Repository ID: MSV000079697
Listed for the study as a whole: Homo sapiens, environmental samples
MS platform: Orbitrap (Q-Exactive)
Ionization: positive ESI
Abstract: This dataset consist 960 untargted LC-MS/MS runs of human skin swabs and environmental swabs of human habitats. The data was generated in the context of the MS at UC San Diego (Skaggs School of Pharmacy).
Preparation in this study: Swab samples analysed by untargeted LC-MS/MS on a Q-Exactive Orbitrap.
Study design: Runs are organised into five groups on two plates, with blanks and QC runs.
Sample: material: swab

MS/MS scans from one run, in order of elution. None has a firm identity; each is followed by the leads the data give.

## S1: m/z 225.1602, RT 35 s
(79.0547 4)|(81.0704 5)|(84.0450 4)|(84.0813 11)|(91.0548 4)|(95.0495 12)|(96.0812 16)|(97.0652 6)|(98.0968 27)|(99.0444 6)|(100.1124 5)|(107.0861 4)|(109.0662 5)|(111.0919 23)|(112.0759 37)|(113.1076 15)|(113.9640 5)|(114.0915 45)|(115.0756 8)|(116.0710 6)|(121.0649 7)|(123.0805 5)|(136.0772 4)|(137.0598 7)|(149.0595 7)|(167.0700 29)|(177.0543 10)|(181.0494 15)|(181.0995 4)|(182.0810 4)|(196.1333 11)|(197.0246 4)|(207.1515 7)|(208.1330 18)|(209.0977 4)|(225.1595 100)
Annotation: Ion formula probably C12H21N2O2+.
Fragment ions: m/z 225.1595 C12H21N2O2+ precursor | m/z 208.1330 C12H18NO2+ (loss of NH3) | m/z 196.1333 C11H18NO2+ (loss of CH3N) | m/z 137.0598 C8H9O2+ (loss of C4H12N2) | m/z 121.0649 C8H9O+ | m/z 116.0710 C5H10NO2+ | m/z 115.0756 C6H11O2+ | m/z 114.0915 C6H12NO+ | m/z 113.1076 C6H13N2+ | m/z 112.0759 C6H10NO+ | m/z 111.0919 C6H11N2+ | m/z 107.0861 C8H11+ | m/z 100.1124 C6H14N+ | m/z 99.0444 C5H7O2+ | m/z 98.0968 C6H12N+ | m/z 97.0652 C6H9O+ | m/z 96.0812 C6H10N+ | m/z 95.0495 C6H7O+ | m/z 91.0548 C7H7+ | m/z 84.0813 C5H10N+ | m/z 84.0450 C4H6NO+ | m/z 81.0704 C6H9+ | m/z 79.0547 C6H7+

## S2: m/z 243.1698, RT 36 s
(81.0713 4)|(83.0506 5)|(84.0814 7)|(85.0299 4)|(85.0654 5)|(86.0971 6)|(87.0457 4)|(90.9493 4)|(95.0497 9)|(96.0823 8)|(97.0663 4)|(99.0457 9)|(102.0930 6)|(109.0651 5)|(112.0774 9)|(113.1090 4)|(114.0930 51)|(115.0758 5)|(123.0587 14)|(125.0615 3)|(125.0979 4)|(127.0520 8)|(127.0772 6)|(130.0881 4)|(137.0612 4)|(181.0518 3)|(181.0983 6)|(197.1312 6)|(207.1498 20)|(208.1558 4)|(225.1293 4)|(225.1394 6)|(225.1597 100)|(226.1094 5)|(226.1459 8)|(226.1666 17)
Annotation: Precursor loses H2O to 225.1597, 2 H2O to 207.1498. Low-mass fragments fit 115.0758 C6H11O2+, 95.0497 C6H7O+, 86.0971 C5H12N+, 84.0814 C5H10N+.

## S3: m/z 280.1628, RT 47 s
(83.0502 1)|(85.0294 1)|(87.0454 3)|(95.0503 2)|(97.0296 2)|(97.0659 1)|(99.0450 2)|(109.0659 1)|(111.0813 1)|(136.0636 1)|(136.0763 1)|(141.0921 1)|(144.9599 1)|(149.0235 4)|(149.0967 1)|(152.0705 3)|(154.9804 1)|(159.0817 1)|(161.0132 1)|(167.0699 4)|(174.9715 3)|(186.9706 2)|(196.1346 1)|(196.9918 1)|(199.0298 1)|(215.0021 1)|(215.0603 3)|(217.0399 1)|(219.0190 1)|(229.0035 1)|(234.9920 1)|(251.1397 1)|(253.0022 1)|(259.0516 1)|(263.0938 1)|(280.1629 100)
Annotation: Ion formula C12H23N3NaO3+; adduct and structure open. Another ion of the same compound would help confirm this.

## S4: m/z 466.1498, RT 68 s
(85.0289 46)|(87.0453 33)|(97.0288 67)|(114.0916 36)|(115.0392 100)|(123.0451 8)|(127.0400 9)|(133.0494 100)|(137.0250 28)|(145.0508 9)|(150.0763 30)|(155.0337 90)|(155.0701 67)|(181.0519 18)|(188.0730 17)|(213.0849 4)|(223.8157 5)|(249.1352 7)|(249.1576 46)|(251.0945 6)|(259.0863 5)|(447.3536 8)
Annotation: Low-mass fragments fit 145.0508 C7H5N4+, 115.0392 C5H7O3+, 114.0916 C6H12NO+, 97.0288 C5H5O2+, 85.0289 C4H5O2+.

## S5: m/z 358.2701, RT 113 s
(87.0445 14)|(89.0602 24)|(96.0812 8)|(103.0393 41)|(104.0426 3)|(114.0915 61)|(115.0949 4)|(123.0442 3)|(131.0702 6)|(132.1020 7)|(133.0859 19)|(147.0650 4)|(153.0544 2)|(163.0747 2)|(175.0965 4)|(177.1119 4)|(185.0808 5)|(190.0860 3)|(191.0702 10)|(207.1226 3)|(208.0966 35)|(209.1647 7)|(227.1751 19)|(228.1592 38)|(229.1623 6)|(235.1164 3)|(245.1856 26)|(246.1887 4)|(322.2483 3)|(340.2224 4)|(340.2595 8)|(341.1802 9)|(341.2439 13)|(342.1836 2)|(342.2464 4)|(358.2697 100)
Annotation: Tentatively 6-[6-(6-aminohexanoylamino)hexanoylamino]hexanoic acid, NCCCCCC(=O)NCCCCCC(=O)NCCCCCC(=O)O (C18H35N3O4, [M+H]+).
Structure candidates for C18H35N3O4 [M+H]+, most likely first: 6-[6-(6-aminohexanoylamino)hexanoylamino]hexanoic acid, NCCCCCC(=O)NCCCCCC(=O)NCCCCCC(=O)O, p=63% | not listed, p=37%
Fragment ions: m/z 358.2697 C18H36N3O4+ precursor | m/z 341.2439 C18H33N2O4+ (loss of NH3) | m/z 340.2595 C18H34N3O3+ (loss of H2O) | m/z 322.2483 C18H32N3O2+ (loss of 2 H2O) | m/z 245.1856 C12H25N2O3+ | m/z 228.1592 C12H22NO3+ | m/z 227.1751 C12H23N2O2+ | m/z 209.1647 C12H21N2O+ | m/z 191.0702 C11H11O3+ | m/z 190.0860 C11H12NO2+ | m/z 185.0808 C9H13O4+ | m/z 175.0965 C8H15O4+ | m/z 147.0650 C6H11O4+ | m/z 132.1020 C6H14NO2+ | m/z 131.0702 C6H11O3+ | m/z 123.0442 C7H7O2+ | m/z 114.0915 C6H12NO+ | m/z 103.0393 C4H7O3+ | m/z 96.0812 C6H10N+ | m/z 87.0445 C4H7O2+

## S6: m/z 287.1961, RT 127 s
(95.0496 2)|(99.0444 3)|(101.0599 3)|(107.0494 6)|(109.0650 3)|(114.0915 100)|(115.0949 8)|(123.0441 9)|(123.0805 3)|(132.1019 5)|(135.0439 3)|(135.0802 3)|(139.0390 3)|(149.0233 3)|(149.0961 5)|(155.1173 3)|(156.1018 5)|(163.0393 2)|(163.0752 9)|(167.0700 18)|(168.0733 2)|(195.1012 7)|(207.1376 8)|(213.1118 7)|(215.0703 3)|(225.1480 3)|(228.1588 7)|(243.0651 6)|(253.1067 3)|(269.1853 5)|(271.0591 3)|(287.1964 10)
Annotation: Ion formula probably C14H27N2O4+.
Structure candidates for C14H26N2O4 [M+H]+, most likely first: 6-(6-acetamidohexanoylamino)hexanoic acid, CC(=O)NCCCCCC(=O)NCCCCCC(=O)O, p=30% | 2-(6-acetamidohexanoylamino)-4-methylpentanoic acid, CC(=O)NCCCCCC(=O)NC(CC(C)C)C(=O)O, p=3% | CC(=O)NCCCCNC(=O)CCCCCCC(=O)O (in silico), p=3% | not listed, p=64%
Fragment ions: m/z 287.1964 C14H27N2O4+ precursor | m/z 269.1853 C14H25N2O3+ (loss of H2O) | m/z 228.1588 C12H22NO3+ (loss of C2H5NO) | m/z 213.1118 C11H17O4+ (loss of C3H10N2) | m/z 207.1376 C13H19O2+ (loss of CH8N2O2) | m/z 195.1012 C11H15O3+ (loss of C3H12N2O) | m/z 156.1018 C8H14NO2+ | m/z 149.0961 C10H13O+ | m/z 132.1019 C6H14NO2+ | m/z 123.0441 C7H7O2+ | m/z 114.0915 C6H12NO+ | m/z 107.0494 C7H7O+

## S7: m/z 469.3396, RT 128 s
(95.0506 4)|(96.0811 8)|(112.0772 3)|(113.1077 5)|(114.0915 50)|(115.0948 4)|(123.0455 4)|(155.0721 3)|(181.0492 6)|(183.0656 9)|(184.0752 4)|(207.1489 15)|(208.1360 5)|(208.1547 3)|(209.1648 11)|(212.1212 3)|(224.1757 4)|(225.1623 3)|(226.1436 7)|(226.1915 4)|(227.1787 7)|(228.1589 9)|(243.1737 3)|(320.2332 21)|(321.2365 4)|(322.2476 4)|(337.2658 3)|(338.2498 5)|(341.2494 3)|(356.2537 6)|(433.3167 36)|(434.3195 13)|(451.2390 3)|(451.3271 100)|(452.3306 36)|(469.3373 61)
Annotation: C24H45N4O5+; most likely C24H44N4O5 as [M+H]+. No structure assigned.
Structure candidates for C24H44N4O5 [M+H]+, most likely first: O=C1CCCCCNC(=O)CCCCCNC(=O)CCCC(O)CNC(=O)CCCCCN1 (in silico), p=11% | O=C1CCCCCNC(=O)CCCCCNC(=O)CCC(O)CCNC(=O)CCCCCN1 (in silico), p=3% | not listed, p=86%
Fragment ions: m/z 469.3373 C24H45N4O5+ precursor | m/z 451.3271 C24H43N4O4+ (loss of H2O) | m/z 433.3167 C24H41N4O3+ (loss of 2 H2O) | m/z 356.2537 C18H34N3O4+ | m/z 322.2476 C18H32N3O2+ | m/z 320.2332 C18H30N3O2+ | m/z 228.1589 C12H22NO3+ | m/z 227.1787 C17H23+ | m/z 226.1915 C12H24N3O+ | m/z 226.1436 C12H20NO3+ | m/z 224.1757 C12H22N3O+ | m/z 209.1648 C12H21N2O+ | m/z 207.1489 C12H19N2O+ | m/z 181.0492 C9H9O4+ | m/z 114.0915 C6H12NO+ | m/z 113.1077 C6H13N2+ | m/z 96.0811 C6H10N+

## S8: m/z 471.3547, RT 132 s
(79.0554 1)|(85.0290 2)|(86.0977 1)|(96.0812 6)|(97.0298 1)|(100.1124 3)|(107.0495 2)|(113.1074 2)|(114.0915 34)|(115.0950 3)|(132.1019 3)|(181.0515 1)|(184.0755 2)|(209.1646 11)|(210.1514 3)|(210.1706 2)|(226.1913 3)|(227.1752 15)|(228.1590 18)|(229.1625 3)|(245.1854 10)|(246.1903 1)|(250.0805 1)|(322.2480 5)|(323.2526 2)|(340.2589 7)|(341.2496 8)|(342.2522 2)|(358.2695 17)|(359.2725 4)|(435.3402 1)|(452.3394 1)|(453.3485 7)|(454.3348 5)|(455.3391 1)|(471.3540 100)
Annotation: Likely NCCCCCC(=O)NCCCCCC(=O)NCCCCCC(=O)NCCCCCC(=O)O (C24H46N4O5, [M+H]+).
Structure candidates for C24H46N4O5 [M+H]+, most likely first: NCCCCCC(=O)NCCCCCC(=O)NCCCCCC(=O)NCCCCCC(=O)O, p=76% | not listed, p=24%
Fragment ions: m/z 471.3540 C24H47N4O5+ precursor | m/z 358.2695 C18H36N3O4+ (piece *NCCCCCC(=O)NCCCCCC(=O)NCCCCCC(=O)O) | m/z 340.2589 C18H34N3O3+ (piece *C(=O)CCCCCNC(=O)CCCCCNC(=O)CCCCCN) | m/z 322.2480 C18H32N3O2+ | m/z 245.1854 C12H25N2O3+ (piece *NCCCCCC(=O)NCCCCCC(=O)O) | m/z 228.1590 C12H22NO3+ (piece *CCCCCC(=O)NCCCCCC(=O)O) | m/z 227.1752 C12H23N2O2+ (piece *C(=O)CCCCCNC(=O)CCCCCN) | m/z 226.1913 C12H24N3O+ | m/z 209.1646 C12H21N2O+ | m/z 184.0755 C12H10NO+ | m/z 132.1019 C6H14NO2+ (piece *NCCCCCC(=O)O) | m/z 114.0915 C6H12NO+ (piece *C(=O)CCCCCN) | m/z 113.1074 C6H13N2+ | m/z 107.0495 C7H7O+ | m/z 100.1124 C6H14N+ | m/z 96.0812 C6H10N+ | m/z 85.0290 C4H5O2+

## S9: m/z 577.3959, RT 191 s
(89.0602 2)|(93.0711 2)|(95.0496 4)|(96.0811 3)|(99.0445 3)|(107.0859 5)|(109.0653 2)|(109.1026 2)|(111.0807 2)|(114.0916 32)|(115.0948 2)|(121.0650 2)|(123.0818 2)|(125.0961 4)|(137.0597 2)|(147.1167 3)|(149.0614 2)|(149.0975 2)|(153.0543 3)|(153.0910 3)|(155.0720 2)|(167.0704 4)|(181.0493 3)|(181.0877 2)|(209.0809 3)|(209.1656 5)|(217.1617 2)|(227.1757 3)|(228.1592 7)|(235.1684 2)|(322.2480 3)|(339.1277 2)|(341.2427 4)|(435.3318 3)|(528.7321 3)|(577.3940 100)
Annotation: Ranked ion formulas (unconfirmed): C31H53N4O6+ (96% of fragment height). Low-mass fragments fit 147.1167 C11H15+, 121.0650 C8H9O+, 114.0916 C6H12NO+, 111.0807 C7H11O+, 109.0653 C7H9O+, 107.0859 C8H11+, 99.0445 C5H7O2+, 96.0811 C6H10N+, 95.0496 C6H7O+, 89.0602 C4H9O2+.

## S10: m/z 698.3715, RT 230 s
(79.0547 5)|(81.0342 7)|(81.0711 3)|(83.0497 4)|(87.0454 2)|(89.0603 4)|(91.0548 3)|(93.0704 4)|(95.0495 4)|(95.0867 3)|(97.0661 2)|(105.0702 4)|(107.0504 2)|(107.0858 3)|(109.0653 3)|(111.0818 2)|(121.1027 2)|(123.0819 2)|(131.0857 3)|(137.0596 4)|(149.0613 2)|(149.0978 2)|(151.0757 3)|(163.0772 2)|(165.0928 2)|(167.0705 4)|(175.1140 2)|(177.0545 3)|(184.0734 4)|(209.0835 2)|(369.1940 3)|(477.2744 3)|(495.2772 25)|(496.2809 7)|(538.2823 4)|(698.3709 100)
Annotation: Ranked ion formulas (unconfirmed): C33H57NNaO13+ (100% of fragment height). Low-mass fragments fit 131.0857 C10H11+, 109.0653 C7H9O+, 107.0858 C8H11+, 105.0702 C8H9+, 95.0495 C6H7O+, 93.0704 C7H9+, 91.0548 C7H7+, 89.0603 C4H9O2+, 83.0497 C5H7O+, 81.0342 C5H5O+, 79.0547 C6H7+. Commonly read as 89.0603 (polyethylene glycol unit), though other structures fit.

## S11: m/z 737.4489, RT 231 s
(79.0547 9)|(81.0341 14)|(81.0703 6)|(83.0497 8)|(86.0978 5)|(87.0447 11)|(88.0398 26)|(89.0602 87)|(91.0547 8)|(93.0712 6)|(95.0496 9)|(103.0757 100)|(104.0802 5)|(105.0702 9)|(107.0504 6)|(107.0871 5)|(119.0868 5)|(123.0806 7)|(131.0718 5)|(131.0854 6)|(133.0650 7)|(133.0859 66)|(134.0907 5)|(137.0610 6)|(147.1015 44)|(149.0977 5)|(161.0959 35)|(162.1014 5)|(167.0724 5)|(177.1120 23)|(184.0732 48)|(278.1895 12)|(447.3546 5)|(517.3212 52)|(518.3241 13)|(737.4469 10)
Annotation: Low-mass fragments fit 147.1015 C7H15O3+, 133.0859 C6H13O3+, 131.0854 C10H11+, 105.0702 C8H9+, 103.0757 C5H11O2+, 95.0496 C6H7O+, 91.0547 C7H7+, 89.0602 C4H9O2+, 88.0398 C3H6NO2+, 87.0447 C4H7O2+, 83.0497 C5H7O+, 81.0703 C6H9+, 81.0341 C5H5O+, 79.0547 C6H7+. Commonly read as 133.0859 (polyethylene glycol unit), 89.0602 (polyethylene glycol unit), though other structures fit.

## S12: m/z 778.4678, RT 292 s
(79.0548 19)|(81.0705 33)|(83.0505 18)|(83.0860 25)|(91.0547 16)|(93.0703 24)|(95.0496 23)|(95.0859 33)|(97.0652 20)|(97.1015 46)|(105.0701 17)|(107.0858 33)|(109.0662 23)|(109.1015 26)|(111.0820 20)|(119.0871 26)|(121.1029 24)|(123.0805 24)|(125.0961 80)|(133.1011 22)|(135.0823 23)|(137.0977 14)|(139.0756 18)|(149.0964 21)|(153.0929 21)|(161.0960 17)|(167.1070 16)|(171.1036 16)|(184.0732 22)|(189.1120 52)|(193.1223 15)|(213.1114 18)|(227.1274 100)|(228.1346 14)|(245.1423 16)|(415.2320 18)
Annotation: Low-mass fragments fit 149.0964 C10H13O+, 133.1011 C10H13+, 109.1015 C8H13+, 107.0858 C8H11+, 105.0701 C8H9+, 97.1015 C7H13+, 97.0652 C6H9O+, 95.0859 C7H11+, 95.0496 C6H7O+, 93.0703 C7H9+, 91.0547 C7H7+, 83.0860 C6H11+, 81.0705 C6H9+, 79.0548 C6H7+. Commonly read as 91.0547 (benzyl or tropylium), though other structures fit.

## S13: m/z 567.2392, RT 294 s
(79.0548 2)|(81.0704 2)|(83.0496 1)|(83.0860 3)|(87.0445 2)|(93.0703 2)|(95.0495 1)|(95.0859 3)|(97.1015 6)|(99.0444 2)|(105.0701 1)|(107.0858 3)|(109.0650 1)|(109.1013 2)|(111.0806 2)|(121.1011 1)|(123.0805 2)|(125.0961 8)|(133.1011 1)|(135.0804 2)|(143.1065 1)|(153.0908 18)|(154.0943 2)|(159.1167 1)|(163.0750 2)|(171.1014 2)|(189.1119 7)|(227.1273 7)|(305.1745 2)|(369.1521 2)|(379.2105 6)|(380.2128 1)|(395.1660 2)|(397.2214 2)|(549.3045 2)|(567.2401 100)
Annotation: C26H40NaO12+; most likely C26H40O12 as [M+Na]+. No structure assigned.
Fragment ions: m/z 567.2401 C26H40NaO12+ precursor | m/z 395.1660 C18H28NaO8+ | m/z 369.1521 C16H26NaO8+ | m/z 305.1745 C18H25O4+ | m/z 227.1273 C12H19O4+ | m/z 189.1119 C9H17O4+ | m/z 171.1014 C9H15O3+ | m/z 163.0750 C10H11O2+ | m/z 159.1167 C12H15+ | m/z 153.0908 C9H13O2+ | m/z 143.1065 C8H15O2+ | m/z 133.1011 C10H13+ | m/z 111.0806 C7H11O+ | m/z 109.1013 C8H13+ | m/z 109.0650 C7H9O+ | m/z 107.0858 C8H11+ | m/z 105.0701 C8H9+ | m/z 99.0444 C5H7O2+ | m/z 97.1015 C7H13+ | m/z 95.0859 C7H11+ | m/z 95.0495 C6H7O+ | m/z 93.0703 C7H9+ | m/z 87.0445 C4H7O2+ | m/z 83.0860 C6H11+ | m/z 83.0496 C5H7O+ | m/z 81.0704 C6H9+ | m/z 79.0548 C6H7+

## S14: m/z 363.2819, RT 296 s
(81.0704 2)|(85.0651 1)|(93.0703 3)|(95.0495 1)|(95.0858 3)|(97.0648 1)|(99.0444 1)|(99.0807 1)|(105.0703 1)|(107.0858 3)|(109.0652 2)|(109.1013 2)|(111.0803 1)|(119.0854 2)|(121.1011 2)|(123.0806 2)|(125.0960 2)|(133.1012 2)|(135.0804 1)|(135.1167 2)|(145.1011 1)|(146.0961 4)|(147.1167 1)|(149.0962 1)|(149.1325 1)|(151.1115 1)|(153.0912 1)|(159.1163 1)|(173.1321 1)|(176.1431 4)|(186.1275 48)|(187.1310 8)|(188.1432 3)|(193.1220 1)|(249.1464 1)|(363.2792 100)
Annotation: C25H35N2+; most likely C25H34N2 as [M+H]+. No structure assigned.
Fragment ions: m/z 363.2792 C25H35N2+ precursor | m/z 188.1432 C13H18N+ | m/z 186.1275 C13H16N+ | m/z 176.1431 C12H18N+ | m/z 146.0961 C10H12N+ | m/z 109.1013 C8H13+ | m/z 107.0858 C8H11+ | m/z 95.0858 C7H11+ | m/z 93.0703 C7H9+ | m/z 81.0704 C6H9+
